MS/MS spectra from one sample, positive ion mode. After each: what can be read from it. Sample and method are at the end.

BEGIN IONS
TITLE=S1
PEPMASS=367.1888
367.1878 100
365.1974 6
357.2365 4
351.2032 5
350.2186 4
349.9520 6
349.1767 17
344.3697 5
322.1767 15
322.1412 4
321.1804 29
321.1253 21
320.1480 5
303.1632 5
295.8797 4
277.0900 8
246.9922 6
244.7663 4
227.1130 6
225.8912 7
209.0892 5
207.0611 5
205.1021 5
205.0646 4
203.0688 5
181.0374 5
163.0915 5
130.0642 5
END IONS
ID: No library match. No formula scored well. Mass differences fit H2O to 349.1767, CH2O2 to 321.1804. Eluted at 133 s.

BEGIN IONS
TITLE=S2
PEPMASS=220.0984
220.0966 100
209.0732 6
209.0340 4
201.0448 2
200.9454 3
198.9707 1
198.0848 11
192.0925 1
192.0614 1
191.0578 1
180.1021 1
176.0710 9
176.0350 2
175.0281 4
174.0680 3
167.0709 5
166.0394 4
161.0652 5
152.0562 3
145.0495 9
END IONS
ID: Best ion formula, uncertain: C12H14NO3+. This scan alone may not settle the call. Eluted at 144 s.

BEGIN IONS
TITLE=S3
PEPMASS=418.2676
418.2675 11 precursor
402.2421 13
401.2388 100 C17H37O10+ (loss of NH3)
145.0882 4
133.0865 8 C6H13O3+
END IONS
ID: Likely formula C17H36O10 ([M+NH4]+, ion C17H40NO10+). Eluted at 142 s.
Ranked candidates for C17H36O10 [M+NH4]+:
0.06 OCCOCCOCCOCCOCC(O)COCCOCCOCCO (in silico)
0.05 OCCOCCOCCOCCOCCOCC(O)COCCOCCO (in silico)
0.89 something else

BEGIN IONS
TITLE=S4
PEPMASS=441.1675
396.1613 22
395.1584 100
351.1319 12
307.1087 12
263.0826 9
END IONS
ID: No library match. Formula candidates: C23H25N2O7+ (92% of fragment height). Top candidate: [M+H]+ of C23H24N2O7. Assuming C23H25N2O7+: main product ions: 395.1584 C22H23N2O5+, 351.1319 C20H19N2O4+, 307.1087 C18H15N2O3+, 263.0826 C16H11N2O2+. Mass differences fit CH2O2 to 395.1584. Eluted at 132 s.

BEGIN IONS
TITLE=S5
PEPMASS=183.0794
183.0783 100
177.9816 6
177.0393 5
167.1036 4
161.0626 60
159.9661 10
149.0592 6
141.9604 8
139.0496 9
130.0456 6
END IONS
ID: Likely inorganic or metal-containing ion. This scan alone may not settle the call. Eluted at 141 s.

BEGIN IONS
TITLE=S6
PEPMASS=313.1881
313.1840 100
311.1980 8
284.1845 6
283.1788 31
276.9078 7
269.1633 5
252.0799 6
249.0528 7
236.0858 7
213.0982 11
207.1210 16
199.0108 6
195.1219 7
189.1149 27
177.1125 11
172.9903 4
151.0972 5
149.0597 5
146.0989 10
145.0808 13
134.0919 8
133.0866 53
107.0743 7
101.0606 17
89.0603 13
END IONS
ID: Composition C13H29O8+; not identified further. This scan alone may not settle the call. Eluted at 124 s.

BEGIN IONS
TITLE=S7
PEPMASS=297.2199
297.2182 100 precursor
283.1740 45
281.1953 15
280.1924 100 C16H26NO3+ (loss of NH3)
235.1882 8
234.1855 39 C15H24NO+ (loss of CH5NO2)
177.1126 4
133.0869 5
95.0839 5 C7H11+
END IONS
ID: Likely NCC1CCC(C(=O)NCC2CCC(C(=O)O)CC2)CC1 (C16H28N2O3, [M+H]+). Eluted at 126 s.
Ranked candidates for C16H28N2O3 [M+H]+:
0.72 NCC1CCC(C(=O)NCC2CCC(C(=O)O)CC2)CC1
0.28 something else

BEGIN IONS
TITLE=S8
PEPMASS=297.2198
297.2191 93 precursor
283.1758 41
281.1949 19
280.1910 100 C16H26NO3+ (loss of NH3)
235.1874 11
234.1862 48 C15H24NO+ (loss of CH5NO2)
177.1092 4
133.0854 6
97.1025 5 C7H13+
95.0865 12 C7H11+
END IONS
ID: Likely NCC1CCC(C(=O)NCC2CCC(C(=O)O)CC2)CC1 (C16H28N2O3, [M+H]+). Likely class: Carboxylic acids and derivatives. Eluted at 127 s.
Ranked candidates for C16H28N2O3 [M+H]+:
0.71 NCC1CCC(C(=O)NCC2CCC(C(=O)O)CC2)CC1
0.29 something else

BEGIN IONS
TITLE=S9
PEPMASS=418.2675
416.2855 4
402.2399 30
401.2916 5
401.2401 100 C17H37O10+ (loss of NH3)
371.2339 10
356.2590 4
326.1440 5
311.8914 6
303.8316 5
282.8503 5
267.1718 6
251.1494 10
239.0727 6
236.9105 5
207.0812 4
195.1219 7 C8H19O5+
177.1133 10 C8H17O4+
175.0955 5 C8H15O4+
133.0865 19 C6H13O3+
132.0999 4
89.0725 5
89.0613 9 C4H9O2+
END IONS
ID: Best ion formula, uncertain: C17H40NO10+. This ion alone may not settle the call. Eluted at 145 s.

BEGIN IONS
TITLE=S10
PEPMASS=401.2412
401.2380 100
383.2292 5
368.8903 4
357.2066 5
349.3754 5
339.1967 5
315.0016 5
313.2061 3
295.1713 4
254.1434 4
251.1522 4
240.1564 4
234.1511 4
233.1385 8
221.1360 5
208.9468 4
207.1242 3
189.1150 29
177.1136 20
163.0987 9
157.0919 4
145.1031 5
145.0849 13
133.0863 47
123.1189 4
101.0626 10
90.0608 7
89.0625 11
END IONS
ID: Best ion formula, uncertain: C17H37O10+. Eluted at 142 s.

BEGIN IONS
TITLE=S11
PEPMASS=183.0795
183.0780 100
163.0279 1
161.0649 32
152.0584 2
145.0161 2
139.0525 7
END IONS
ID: Likely inorganic or metal-containing ion. This scan alone may not settle the call. Eluted at 138 s.

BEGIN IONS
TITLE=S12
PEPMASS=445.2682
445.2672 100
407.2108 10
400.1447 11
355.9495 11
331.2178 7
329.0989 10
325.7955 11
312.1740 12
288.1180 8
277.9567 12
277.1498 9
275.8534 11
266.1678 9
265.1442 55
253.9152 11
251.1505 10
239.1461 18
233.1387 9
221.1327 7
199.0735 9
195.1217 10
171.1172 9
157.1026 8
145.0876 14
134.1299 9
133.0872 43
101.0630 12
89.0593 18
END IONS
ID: Best ion formula, uncertain: C19H41O11+. This scan alone may not settle the call. Eluted at 151 s.

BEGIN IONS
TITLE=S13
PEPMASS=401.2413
401.2391 100 precursor
382.0992 3
365.1485 16
357.2097 8 C15H33O9+ (loss of C2H4O)
357.1168 3
341.0660 3
328.2031 3
327.2039 10 C14H31O8+ (loss of C3H6O2)
314.1888 3
313.1885 6 C13H29O8+ (loss of C4H8O2)
311.1654 4
295.1738 7 C13H27O7+
251.2169 4
239.1488 6 C10H23O6+
221.1392 3 C10H21O5+
196.1243 5
195.1230 9 C8H19O5+
193.0434 4
189.1134 24 C9H17O4+
177.1162 15
145.0848 16 C7H13O3+
133.0876 29 C6H13O3+
131.0808 3
107.0722 3 C4H11O3+
101.0619 8
99.0424 3 C5H7O2+
89.0597 8 C4H9O2+
87.0426 4 C4H7O2+
END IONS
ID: Likely formula C17H36O10 ([M+H]+, ion C17H37O10+). This scan alone may not settle the call. Eluted at 140 s.

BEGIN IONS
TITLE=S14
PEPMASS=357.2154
357.2135 100 precursor
355.3022 2
313.1919 10
303.0837 2
295.1831 2
269.1573 4 C11H25O7+ (loss of C4H8O2)
254.1368 3
251.1514 9 C11H23O6+
239.1495 3 C10H23O6+
233.1417 2
220.0240 3
207.1221 8 C9H19O5+
195.1236 20 C8H19O5+
189.1383 2
189.1111 6 C9H17O4+
177.1506 2 C9H21O3+
177.1172 11
163.0962 3 C7H15O4+
151.1208 2
151.0955 15 C6H15O4+
145.0854 20 C7H13O3+
135.1031 2 C6H15O3+
134.0919 3
133.0871 40 C6H13O3+
107.0698 5 C4H11O3+
101.0604 33 C5H9O2+
89.0915 3
89.0609 9 C4H9O2+
END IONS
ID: Likely formula C15H32O9 ([M+H]+, ion C15H33O9+). Eluted at 132 s.

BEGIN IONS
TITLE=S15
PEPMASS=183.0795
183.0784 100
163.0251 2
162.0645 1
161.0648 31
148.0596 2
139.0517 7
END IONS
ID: Likely inorganic or metal-containing ion. This scan alone may not settle the call. Eluted at 137 s.

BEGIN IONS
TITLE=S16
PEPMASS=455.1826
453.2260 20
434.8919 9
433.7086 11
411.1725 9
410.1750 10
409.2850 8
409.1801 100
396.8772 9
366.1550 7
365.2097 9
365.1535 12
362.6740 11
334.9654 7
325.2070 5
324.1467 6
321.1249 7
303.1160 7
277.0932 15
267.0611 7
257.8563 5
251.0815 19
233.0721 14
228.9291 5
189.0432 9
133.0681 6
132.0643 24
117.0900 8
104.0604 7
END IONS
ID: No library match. Formula candidates: C24H27N2O7+ (65% of fragment height). Mass differences fit CH2O2 to 409.1801. Fragments with one fitting formula: 132.0643 C5H10NO3+. Eluted at 150 s.

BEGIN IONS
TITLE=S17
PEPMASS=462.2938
447.2717 8
446.2711 14
445.2653 100 C19H41O11+ (loss of NH3)
394.2168 4
393.2051 5
177.1108 11 C8H17O4+
133.0849 8 C6H13O3+
END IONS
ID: Likely formula C19H40O11 ([M+NH4]+, ion C19H44NO11+). Eluted at 150 s.
Ranked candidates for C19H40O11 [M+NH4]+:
0.09 OCCOCCOCCOCCOCCOCC(O)COCCOCCOCCO (in silico)
0.07 OCCOCCOCCOCCOCC(O)COCCOCCOCCOCCO (in silico)
0.84 something else

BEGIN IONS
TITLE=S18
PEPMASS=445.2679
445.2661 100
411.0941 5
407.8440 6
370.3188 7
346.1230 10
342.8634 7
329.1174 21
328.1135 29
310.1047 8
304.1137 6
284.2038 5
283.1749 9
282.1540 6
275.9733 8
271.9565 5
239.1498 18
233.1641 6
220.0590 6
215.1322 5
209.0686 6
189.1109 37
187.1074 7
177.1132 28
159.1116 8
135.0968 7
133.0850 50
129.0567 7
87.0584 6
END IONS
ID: Best ion formula, uncertain: C19H41O11+. This scan alone may not settle the call. Eluted at 150 s.

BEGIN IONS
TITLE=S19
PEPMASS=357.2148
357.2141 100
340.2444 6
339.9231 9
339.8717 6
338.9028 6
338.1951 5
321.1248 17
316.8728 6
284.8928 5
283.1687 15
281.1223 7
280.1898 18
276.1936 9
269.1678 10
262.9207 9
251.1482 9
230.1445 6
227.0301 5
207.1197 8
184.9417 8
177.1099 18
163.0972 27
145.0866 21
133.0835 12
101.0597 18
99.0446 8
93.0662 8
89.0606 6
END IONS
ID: Best ion formula, uncertain: C15H33O9+. This scan alone may not settle the call. Eluted at 129 s.

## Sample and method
Organism or sample type: Homo sapiens
Mass spectrometer: maXis
Method: C18 reverse phase, ESI positive, maXis
Material: facial skin swab
Extract: ethanol-water 1:1
Clinical group: healthy
Title: Shiseido skin samples
Tags: skin, beauty products
